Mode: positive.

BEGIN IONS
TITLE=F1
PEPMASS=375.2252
358.218 6
356.206 4
347.228 4
346.219 6
291.160 22
290.160 100 C14H23N2NaO3+•
272.149 15 C14H21N2NaO2+•
237.149 4
236.149 38
234.131 20
162.114 5
161.099 6
160.096 22 C7H14NO3+
139.075 4
130.086 10 C6H12NO2+
117.076 5
102.055 10 C4H8NO2+
84.080 4
END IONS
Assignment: Tentative composition C19H32N2NaO4+. Another ion of the same compound would help confirm this. Retention 277 s.

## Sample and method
The study covers: Ulva, Gracilaria, Asparagopsis, Halymenia
Mass spectrometer: maXis
Preparation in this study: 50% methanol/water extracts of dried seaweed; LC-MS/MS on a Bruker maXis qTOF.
Extract: 50% methanol/water
Material: seaweed thallus
Data set: Macroalgae samples from Kona, HI
Keywords: seaweed, macroalgae
